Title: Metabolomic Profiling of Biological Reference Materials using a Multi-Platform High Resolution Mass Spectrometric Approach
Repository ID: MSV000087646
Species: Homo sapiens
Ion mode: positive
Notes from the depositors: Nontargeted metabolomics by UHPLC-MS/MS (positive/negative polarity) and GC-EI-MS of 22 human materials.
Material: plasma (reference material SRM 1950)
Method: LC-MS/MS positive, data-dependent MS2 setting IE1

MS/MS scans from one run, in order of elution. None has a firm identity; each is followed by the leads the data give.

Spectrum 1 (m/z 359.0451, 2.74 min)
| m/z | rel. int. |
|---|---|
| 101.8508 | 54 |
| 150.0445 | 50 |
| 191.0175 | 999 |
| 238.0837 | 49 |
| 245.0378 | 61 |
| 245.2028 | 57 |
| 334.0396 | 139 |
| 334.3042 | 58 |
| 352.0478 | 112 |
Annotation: Tentative composition C10H8N8NaO6+. This ion alone may not settle the call. (p = 0.66).
Peaks:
191.0175 = C5H4N4NaO3+

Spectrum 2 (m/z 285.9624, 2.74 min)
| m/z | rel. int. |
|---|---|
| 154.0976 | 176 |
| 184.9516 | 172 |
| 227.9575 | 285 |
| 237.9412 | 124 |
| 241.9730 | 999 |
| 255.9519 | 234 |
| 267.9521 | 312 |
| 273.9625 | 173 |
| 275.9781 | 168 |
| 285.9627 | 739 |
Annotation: Likely inorganic or metal-containing ion. (p = 0.65)

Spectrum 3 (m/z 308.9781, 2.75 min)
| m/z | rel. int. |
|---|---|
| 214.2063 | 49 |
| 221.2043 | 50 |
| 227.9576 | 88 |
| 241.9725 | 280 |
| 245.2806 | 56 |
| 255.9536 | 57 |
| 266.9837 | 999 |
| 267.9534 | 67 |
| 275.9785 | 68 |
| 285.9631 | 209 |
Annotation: Likely inorganic or metal-containing ion. (p = 0.65)

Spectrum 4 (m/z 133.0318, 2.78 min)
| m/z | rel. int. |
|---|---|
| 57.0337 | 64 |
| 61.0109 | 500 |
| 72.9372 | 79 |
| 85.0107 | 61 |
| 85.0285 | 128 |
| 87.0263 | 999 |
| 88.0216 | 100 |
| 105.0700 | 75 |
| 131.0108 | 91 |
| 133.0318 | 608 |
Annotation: Ion C5H9O2S+, likely [M+H]+ of C5H8O2S; structure open. A better scan would help confirm this. (p = 0.86).
Peaks:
133.0318 = precursor
87.0263 = C4H7S+ (loss of CH2O2)
85.0285 = C4H5O2+ (loss of CH4S)
85.0107 = C4H5S+ (loss of CH4O2)
61.0109 = C2H5S+ (loss of C3H4O2)
57.0337 = C3H5O+ (loss of C2H4OS)
Structure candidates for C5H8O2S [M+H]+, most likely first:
3-methylsulfanyloxolan-2-one, CSC1CCOC1=O: 38%
not listed: 62%

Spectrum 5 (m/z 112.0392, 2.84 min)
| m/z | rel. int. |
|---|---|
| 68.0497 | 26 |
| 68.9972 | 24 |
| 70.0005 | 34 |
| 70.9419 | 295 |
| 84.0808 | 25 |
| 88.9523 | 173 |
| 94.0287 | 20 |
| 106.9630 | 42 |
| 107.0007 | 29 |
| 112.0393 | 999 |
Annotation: Ion formula C5H6NO2+; adduct and structure open.

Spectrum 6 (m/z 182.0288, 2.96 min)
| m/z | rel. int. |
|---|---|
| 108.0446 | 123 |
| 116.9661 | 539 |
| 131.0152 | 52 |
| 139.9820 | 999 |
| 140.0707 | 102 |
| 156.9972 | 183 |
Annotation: Likely inorganic or metal-containing ion. (p = 0.80)

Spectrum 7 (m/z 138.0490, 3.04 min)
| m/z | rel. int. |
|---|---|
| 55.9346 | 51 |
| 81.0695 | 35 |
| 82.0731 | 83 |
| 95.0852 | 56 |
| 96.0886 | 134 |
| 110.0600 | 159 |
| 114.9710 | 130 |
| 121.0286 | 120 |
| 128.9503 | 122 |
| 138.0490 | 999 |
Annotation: Ion formula C5H5N4O+; adduct and structure open. What was isolated is the M+1 isotope of that ion.

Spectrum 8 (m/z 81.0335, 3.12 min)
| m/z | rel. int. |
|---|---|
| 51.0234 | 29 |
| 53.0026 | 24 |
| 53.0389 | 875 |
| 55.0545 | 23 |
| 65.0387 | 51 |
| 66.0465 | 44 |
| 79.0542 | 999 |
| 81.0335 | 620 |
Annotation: Ion formula C5H5O+; adduct and structure open.

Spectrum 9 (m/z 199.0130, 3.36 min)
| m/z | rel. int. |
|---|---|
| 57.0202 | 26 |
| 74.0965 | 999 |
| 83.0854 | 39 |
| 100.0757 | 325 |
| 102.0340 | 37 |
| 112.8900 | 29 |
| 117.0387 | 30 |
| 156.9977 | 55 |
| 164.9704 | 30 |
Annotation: Not annotated.

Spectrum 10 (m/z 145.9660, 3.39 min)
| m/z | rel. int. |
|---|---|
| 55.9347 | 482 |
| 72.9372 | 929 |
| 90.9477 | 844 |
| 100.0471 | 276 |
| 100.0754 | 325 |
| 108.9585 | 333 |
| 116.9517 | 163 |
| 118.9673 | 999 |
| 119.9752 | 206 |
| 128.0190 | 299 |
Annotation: Likely inorganic or metal-containing ion. (p = 0.80)

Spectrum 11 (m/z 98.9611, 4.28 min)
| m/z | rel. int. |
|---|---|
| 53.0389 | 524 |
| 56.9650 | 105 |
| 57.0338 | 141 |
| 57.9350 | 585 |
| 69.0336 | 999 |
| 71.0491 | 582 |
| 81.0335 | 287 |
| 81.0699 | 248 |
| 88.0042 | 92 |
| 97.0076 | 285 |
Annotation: No confident match or formula.

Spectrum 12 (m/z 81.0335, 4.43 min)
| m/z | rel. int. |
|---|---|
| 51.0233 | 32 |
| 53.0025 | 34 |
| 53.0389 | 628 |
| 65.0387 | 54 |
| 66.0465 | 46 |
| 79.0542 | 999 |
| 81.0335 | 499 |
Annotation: Ion formula C5H5O+; adduct and structure open.

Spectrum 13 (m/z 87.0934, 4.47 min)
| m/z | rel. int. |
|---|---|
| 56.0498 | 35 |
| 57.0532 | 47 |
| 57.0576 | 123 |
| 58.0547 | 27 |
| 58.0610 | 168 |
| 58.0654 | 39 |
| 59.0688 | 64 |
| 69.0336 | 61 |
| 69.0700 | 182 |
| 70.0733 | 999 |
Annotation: Not annotated.

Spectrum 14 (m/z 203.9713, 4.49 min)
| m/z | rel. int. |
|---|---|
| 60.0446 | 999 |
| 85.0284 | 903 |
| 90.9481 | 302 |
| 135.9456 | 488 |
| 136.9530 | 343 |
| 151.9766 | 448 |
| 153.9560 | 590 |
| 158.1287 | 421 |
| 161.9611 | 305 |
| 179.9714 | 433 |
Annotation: Likely inorganic or metal-containing ion. (p = 0.80)

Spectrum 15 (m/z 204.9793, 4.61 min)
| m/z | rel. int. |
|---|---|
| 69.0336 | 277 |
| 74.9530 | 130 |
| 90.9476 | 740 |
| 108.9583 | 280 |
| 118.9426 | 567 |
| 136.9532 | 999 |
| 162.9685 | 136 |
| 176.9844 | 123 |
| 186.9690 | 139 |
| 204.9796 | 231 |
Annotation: Likely inorganic or metal-containing ion. (p = 0.80)

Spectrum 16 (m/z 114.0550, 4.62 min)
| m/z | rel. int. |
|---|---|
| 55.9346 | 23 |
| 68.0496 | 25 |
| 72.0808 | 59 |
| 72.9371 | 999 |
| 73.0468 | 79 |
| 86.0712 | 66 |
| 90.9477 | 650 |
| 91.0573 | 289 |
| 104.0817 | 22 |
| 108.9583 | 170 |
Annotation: Tentative composition C5H8NO2+. May be an in-source fragment. Much of the strong signal is not assigned to this ion.

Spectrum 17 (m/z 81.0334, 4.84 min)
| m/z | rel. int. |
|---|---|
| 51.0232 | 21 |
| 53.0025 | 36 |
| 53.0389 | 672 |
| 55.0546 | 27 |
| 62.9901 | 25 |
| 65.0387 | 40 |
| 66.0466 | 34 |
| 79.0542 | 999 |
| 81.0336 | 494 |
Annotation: Ion formula C5H5O+; adduct and structure open.

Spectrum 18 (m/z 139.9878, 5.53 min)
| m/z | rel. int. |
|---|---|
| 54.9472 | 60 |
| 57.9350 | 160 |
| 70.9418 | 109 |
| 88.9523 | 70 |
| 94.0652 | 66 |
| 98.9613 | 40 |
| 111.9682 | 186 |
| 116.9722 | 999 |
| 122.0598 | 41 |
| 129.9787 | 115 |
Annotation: Likely inorganic or metal-containing ion. (p = 0.80)

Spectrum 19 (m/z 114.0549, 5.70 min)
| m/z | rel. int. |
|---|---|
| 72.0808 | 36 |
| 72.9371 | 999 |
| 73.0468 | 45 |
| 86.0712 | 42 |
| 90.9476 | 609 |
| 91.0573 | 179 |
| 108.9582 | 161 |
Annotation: Ion formula C5H8NO2+; adduct and structure open. May be an in-source fragment. Much of the strong signal is not assigned to this ion.

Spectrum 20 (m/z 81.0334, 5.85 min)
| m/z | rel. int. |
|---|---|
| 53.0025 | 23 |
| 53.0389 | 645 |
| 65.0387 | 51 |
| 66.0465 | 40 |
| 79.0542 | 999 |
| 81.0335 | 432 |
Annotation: Ion formula C5H5O+; adduct and structure open.

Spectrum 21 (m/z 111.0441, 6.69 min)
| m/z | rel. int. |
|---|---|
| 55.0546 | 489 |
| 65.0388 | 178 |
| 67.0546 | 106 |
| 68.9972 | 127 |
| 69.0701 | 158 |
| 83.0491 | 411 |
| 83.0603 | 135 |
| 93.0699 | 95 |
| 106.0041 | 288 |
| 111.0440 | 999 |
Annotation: Neutral losses: CO to 83.0491, C3H6 to 68.9972, CO2 to 67.0546, CH2O2 to 65.0388. By mass alone: 83.0491 C5H7O+, 67.0546 C5H7+, 65.0388 C5H5+, 55.0546 C4H7+.

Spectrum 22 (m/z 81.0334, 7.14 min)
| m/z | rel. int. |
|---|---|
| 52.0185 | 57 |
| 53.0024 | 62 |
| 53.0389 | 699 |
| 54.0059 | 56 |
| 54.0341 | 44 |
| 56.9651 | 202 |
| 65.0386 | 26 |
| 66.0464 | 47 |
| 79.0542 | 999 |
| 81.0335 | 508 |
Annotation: Ion formula C5H5O+; adduct and structure open.

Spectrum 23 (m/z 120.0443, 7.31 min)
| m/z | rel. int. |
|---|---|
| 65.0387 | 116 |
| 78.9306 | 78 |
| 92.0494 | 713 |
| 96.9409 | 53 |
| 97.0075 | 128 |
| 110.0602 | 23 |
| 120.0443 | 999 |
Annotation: [M+H-H2O]+ of C7H7NO2; best candidate, uncertain: 2-Aminobenzoic acid, Nc1ccccc1C(=O)O. A better scan would help confirm this. (p = 0.63).
Peaks:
120.0443 = precursor
92.0494 = C6H6N+ (loss of CO)
65.0387 = C5H5+ (loss of C2HNO)
Structure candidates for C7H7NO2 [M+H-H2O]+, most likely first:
2-Aminobenzoic acid, Nc1ccccc1C(=O)O: 63%
4-aminobenzoic acid, Nc1ccc(C(=O)O)cc1: 3%
not listed: 34%

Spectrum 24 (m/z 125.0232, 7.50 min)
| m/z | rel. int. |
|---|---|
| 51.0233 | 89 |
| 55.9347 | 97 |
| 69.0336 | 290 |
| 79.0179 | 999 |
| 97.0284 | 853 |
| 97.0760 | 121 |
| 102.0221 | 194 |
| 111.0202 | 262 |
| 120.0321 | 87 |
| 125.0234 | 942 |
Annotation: Ion C6H5O3+, likely [M+H]+ of C6H4O3; structure open. A better scan would help confirm this. (p = 0.70).
Peaks:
125.0234 = precursor
97.0284 = C5H5O2+ (loss of CO)
79.0179 = C5H3O+ (loss of CH2O2)
69.0336 = C4H5O+ (loss of C2O2)
51.0233 = C4H3+ (loss of C2H2O3)
Structure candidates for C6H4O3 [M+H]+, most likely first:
2,5-Furandicarboxaldehyde, O=Cc1ccc(C=O)o1: 11%
6-oxopyran-3-carbaldehyde, O=Cc1ccc(=O)oc1: 3%
2-(5-oxofuran-2-ylidene)acetaldehyde, O=CC=C1C=CC(=O)O1: 3%
7,8-dioxabicyclo[4.2.0]octa-1,3,5-trien-2-ol, Oc1cccc2ooc12: 3%
not listed: 80%

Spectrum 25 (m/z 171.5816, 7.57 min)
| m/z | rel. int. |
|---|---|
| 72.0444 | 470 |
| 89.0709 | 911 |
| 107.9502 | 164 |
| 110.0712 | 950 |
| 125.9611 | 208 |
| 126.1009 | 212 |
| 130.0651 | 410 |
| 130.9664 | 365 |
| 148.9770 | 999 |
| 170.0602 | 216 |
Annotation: No annotation.

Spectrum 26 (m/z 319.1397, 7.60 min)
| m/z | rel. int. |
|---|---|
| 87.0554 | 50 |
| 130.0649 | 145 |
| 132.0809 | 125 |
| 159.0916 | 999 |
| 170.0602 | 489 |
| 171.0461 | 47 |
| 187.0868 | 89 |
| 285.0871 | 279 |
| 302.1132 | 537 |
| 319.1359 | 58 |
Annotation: [M+H]+ of C15H18N4O4; probably Trp-Asn, NC(=O)CC(NC(=O)C(N)Cc1c[nH]c2ccccc12)C(=O)O or a near isomer. Likely class: Carboxylic acids and derivatives. (p = 0.78).
Peaks:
302.1132 = C15H16N3O4+ (loss of NH3)
187.0868 = C11H11N2O+
170.0602 = C11H8NO+
159.0916 = C10H11N2+
132.0809 = C9H10N+
130.0649 = C9H8N+
87.0554 = C3H7N2O+
Structure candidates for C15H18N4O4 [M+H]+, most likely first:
Trp-Asn, NC(=O)CC(NC(=O)C(N)Cc1c[nH]c2ccccc12)C(=O)O: 78%
not listed: 22%

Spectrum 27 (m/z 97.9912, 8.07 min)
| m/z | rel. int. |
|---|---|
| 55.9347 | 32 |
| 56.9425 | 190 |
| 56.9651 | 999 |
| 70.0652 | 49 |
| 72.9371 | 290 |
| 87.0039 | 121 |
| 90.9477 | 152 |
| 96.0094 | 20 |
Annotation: Likely inorganic or metal-containing ion. (p = 0.80)

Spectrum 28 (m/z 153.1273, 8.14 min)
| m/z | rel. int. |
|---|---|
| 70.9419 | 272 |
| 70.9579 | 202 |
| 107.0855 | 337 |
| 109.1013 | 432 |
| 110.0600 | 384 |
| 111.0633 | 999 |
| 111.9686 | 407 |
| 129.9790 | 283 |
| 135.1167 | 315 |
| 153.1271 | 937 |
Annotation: Ion formula C10H17O+; adduct and structure open.

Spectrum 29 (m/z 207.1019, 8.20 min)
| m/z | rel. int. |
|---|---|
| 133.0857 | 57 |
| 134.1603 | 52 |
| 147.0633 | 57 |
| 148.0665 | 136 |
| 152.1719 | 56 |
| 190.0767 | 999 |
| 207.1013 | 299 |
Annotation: Tentative composition C12H15O3+. A better scan would help confirm this.

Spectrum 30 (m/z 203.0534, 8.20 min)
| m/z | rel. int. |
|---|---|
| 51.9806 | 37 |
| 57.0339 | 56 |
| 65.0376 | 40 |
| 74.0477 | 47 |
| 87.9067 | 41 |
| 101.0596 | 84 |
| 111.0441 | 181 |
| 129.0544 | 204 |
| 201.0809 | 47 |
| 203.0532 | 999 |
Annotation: By mass alone: 129.0544 C6H9O3+, 111.0441 C6H7O2+, 101.0596 C5H9O2+, 57.0339 C3H5O+.

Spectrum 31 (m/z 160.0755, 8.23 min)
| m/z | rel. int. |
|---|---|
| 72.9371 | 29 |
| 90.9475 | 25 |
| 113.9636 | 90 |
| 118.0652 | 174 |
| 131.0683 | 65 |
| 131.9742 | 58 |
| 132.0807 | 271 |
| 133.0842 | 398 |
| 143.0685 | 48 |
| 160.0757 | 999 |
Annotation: [M+H]+ of C10H9NO, probably Indole-3-acetaldehyde, O=CCc1c[nH]c2ccccc12.

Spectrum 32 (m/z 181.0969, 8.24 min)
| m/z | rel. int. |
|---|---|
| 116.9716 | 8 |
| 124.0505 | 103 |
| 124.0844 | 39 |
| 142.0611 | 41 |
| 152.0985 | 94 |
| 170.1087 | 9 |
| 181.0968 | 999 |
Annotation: Tentative composition C9H13N2O2+. A better scan would help confirm this.

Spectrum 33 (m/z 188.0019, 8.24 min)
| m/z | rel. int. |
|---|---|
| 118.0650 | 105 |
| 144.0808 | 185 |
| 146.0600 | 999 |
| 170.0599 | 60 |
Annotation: Not annotated.

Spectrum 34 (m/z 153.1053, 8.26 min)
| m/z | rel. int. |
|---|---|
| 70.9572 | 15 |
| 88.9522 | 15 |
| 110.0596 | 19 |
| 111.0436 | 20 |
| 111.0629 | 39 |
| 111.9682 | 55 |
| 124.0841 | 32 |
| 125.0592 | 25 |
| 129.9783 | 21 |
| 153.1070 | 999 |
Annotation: Unknown.
